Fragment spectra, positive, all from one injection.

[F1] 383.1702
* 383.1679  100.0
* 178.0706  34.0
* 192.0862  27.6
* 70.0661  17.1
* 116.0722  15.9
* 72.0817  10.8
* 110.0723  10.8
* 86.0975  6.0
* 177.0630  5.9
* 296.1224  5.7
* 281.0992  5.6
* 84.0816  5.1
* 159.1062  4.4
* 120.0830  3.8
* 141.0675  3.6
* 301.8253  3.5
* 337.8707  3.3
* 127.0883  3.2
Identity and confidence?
The ion at 192.0862 would be the monomer if this is a proton-bound dimer. Small ions: 86.0975 C5H12N+, 84.0816 C5H10N+, 72.0817 C4H10N+, 70.0661 C4H8N+. RT = 3.8 min

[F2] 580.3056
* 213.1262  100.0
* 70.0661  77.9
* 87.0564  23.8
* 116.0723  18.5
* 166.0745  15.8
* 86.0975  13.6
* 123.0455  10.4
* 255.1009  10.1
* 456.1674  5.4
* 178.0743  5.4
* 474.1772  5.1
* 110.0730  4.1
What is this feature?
Small ions: 87.0564 C3H7N2O+, 86.0975 C5H12N+, 70.0661 C4H8N+. RT = 4.2 min

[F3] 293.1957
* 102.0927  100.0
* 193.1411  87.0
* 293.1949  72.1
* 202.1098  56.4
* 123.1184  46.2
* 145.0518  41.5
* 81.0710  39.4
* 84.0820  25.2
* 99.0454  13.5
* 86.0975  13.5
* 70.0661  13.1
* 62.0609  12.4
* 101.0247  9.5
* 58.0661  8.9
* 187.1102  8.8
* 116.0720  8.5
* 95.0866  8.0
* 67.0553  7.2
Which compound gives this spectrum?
Small ions: 95.0866 C7H11+, 86.0975 C5H12N+, 84.0820 C5H10N+, 81.0710 C6H9+, 70.0661 C4H8N+, 67.0553 C5H7+, 62.0609 C2H8NO+, 58.0661 C3H8N+. RT = 3.5 min

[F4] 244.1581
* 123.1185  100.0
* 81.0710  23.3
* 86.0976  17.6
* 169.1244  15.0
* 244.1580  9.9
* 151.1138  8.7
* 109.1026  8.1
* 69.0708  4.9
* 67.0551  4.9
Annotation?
Small ions: 86.0976 C5H12N+, 81.0710 C6H9+. RT = 3.6 min

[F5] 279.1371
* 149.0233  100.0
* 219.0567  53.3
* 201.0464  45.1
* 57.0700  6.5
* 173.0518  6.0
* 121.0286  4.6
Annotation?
Formula candidates: C11H23N2O4S+ (90% of fragment height). Small ions: 57.0700 C4H9+. RT = 2.2 min

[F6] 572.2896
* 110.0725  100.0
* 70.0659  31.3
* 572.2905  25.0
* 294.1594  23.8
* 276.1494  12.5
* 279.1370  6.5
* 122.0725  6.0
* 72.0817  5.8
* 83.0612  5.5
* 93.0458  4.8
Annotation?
Formula candidates: C32H43KN3O4+ (93% of fragment height). If right, neutral C32H43N3O4, [M+K]+. Small ions: 83.0612 C4H7N2+, 72.0817 C4H10N+, 70.0659 C4H8N+. RT = 3.2 min

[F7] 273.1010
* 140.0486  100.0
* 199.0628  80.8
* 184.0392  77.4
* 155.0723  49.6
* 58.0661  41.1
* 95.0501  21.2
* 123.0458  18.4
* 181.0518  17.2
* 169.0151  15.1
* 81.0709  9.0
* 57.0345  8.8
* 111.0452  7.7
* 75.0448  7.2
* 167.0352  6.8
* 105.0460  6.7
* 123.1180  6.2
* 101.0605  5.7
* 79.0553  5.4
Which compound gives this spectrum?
Formula candidates: C11H18N2O4P+ (95% of fragment height). Small ions: 123.1180 C9H15+, 111.0452 C6H7O2+, 101.0605 C5H9O2+, 95.0501 C6H7O+, 81.0709 C6H9+, 75.0448 C3H7O2+, 58.0661 C3H8N+, 57.0345 C3H5O+. RT = 3.8 min

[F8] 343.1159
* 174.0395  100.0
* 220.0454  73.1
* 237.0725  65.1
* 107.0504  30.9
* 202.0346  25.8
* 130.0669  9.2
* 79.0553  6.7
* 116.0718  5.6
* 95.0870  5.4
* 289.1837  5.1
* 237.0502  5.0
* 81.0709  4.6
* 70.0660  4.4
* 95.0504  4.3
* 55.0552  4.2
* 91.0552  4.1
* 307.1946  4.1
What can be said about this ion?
Small ions: 116.0718 C5H10NO2+, 107.0504 C7H7O+, 79.0553 C6H7+. RT = 4.5 min

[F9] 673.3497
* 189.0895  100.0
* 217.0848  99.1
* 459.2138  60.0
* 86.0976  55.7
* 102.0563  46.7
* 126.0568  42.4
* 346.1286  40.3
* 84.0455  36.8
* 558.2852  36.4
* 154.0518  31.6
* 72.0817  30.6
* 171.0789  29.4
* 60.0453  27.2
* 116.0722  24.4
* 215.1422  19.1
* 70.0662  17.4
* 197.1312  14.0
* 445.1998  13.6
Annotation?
Small ions: 86.0976 C5H12N+, 84.0455 C4H6NO+, 72.0817 C4H10N+, 70.0662 C4H8N+, 60.0453 C2H6NO+. RT = 4.0 min

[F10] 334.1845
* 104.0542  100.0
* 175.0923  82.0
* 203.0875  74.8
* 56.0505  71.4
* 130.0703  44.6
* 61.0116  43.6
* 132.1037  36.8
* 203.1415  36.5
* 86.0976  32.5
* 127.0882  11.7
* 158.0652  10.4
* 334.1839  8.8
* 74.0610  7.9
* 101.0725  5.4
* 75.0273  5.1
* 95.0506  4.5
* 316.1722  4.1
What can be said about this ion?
Small ions: 86.0976 C5H12N+, 74.0610 C3H8NO+, 56.0505 C3H6N+. RT = 4.0 min

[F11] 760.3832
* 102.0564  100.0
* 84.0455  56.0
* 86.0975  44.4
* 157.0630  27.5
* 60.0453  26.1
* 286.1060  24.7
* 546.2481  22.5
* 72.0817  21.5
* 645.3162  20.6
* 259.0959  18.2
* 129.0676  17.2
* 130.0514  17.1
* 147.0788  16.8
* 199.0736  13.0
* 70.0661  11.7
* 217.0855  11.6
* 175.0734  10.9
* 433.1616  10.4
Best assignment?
Small ions: 86.0975 C5H12N+, 84.0455 C4H6NO+, 72.0817 C4H10N+, 70.0661 C4H8N+, 60.0453 C2H6NO+. RT = 4.0 min

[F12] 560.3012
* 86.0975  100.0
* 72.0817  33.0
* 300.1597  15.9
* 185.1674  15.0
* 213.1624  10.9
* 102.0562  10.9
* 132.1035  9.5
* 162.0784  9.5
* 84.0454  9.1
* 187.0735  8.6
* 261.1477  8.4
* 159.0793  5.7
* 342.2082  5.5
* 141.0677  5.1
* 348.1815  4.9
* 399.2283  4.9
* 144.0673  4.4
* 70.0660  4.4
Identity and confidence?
Ion formula probably C23H42N7O9+. This spectrum alone may not be enough to confirm it. (p = 0.61). RT = 4.0 min

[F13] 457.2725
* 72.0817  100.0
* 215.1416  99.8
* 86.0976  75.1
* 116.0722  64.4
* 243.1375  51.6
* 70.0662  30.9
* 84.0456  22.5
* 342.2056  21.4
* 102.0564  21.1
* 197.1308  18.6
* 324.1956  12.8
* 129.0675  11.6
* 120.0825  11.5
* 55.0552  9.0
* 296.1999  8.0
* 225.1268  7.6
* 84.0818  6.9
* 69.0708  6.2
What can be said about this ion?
Small ions: 86.0976 C5H12N+, 84.0818 C5H10N+, 84.0456 C4H6NO+, 72.0817 C4H10N+, 70.0662 C4H8N+, 69.0708 C5H9+, 55.0552 C4H7+. RT = 3.9 min

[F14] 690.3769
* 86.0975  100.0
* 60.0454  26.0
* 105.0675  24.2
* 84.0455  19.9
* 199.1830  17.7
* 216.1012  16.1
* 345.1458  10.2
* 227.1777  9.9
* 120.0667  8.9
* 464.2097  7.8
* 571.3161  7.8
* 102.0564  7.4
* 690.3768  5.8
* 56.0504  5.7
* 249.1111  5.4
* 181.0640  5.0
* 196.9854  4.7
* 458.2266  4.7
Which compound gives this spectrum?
Small ions: 86.0975 C5H12N+, 84.0455 C4H6NO+, 60.0454 C2H6NO+, 56.0504 C3H6N+. RT = 3.3 min

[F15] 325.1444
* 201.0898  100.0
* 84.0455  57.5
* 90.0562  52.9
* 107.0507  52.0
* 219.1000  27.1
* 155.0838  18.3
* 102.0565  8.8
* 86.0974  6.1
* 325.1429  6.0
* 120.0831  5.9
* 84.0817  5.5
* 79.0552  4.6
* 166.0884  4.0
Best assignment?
Small ions: 90.0562 C3H8NO2+, 86.0974 C5H12N+, 84.0817 C5H10N+, 84.0455 C4H6NO+. RT = 3.3 min

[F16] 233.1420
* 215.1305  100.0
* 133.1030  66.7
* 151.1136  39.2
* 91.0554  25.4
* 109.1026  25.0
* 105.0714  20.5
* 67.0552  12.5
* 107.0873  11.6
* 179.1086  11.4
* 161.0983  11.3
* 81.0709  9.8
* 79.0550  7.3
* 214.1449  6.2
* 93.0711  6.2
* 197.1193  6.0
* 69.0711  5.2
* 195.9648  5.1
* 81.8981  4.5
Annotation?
Losses from the precursor: H2O to 215.1305. Small ions: 81.0709 C6H9+, 69.0711 C5H9+, 67.0552 C5H7+. RT = 4.3 min

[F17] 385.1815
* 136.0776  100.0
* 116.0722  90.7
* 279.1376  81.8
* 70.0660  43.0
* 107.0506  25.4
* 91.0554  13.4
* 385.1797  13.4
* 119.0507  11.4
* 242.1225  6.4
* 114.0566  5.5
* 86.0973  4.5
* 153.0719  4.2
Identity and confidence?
Small ions: 91.0554 C7H7+, 70.0660 C4H8N+. RT = 3.9 min

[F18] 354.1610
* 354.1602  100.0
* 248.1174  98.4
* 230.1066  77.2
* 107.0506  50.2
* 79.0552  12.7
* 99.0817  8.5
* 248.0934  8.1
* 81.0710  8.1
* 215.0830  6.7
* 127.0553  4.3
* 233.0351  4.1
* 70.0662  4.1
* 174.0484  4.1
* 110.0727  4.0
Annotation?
Small ions: 99.0817 C6H11O+, 81.0710 C6H9+, 79.0552 C6H7+. RT = 3.8 min

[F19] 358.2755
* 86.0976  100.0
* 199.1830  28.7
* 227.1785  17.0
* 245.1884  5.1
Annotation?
Formula candidates: C23H36NO2+ (52% of fragment height). If right, neutral C23H35NO2, [M+H]+. Small ions: 86.0976 C5H12N+. RT = 4.6 min

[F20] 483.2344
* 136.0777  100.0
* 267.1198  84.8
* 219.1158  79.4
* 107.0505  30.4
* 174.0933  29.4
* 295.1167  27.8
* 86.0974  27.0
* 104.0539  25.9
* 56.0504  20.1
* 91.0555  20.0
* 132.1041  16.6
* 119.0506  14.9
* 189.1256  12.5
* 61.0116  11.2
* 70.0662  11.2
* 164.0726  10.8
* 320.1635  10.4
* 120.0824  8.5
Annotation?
Small ions: 91.0555 C7H7+, 86.0974 C5H12N+, 70.0662 C4H8N+, 56.0504 C3H6N+. RT = 4.2 min

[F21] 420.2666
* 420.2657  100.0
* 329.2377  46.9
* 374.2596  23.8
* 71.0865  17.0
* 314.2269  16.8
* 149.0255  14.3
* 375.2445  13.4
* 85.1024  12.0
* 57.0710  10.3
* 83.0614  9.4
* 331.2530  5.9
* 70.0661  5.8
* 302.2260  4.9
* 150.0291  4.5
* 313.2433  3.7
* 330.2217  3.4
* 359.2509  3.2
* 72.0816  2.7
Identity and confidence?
Losses from the precursor: CH3NO to 375.2445, CH2O2 to 374.2596. Small ions: 85.1024 C6H13+, 83.0614 C4H7N2+, 72.0816 C4H10N+, 71.0865 C5H11+, 70.0661 C4H8N+, 57.0710 C4H9+. RT = 3.4 min

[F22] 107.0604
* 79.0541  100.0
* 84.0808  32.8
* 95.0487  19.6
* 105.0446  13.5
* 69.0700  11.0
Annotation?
Ion formula C6H7N2+; adduct and structure open. RT = 1.0 min

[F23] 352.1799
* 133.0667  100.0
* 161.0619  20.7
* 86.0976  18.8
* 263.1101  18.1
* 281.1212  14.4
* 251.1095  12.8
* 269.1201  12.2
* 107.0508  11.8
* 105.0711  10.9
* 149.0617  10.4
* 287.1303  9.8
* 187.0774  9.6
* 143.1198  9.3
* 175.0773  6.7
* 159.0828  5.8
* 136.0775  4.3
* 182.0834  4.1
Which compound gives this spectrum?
Small ions: 105.0711 C8H9+, 86.0976 C5H12N+. RT = 3.7 min

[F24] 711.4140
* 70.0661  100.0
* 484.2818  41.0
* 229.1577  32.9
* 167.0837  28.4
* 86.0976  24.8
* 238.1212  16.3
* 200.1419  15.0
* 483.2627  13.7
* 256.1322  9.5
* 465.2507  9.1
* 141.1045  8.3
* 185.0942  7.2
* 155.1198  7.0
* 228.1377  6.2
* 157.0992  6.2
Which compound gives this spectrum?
Small ions: 86.0976 C5H12N+, 70.0661 C4H8N+. RT = 4.3 min

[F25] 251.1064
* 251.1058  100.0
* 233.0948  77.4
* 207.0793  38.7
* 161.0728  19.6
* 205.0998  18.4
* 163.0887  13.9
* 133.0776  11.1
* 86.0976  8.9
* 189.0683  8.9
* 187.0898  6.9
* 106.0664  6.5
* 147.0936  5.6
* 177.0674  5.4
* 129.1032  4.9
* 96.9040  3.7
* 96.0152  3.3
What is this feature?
Formula candidates: C9H19N2O4S+ (57% of fragment height). Losses from the precursor: H2O to 233.0948, CH2O2 to 205.0998. Small ions: 129.1032 C6H13N2O+, 86.0976 C5H12N+. RT = 3.3 min

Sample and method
Organism or sample type: Mus musculus
Instrument: Q Exactive
Data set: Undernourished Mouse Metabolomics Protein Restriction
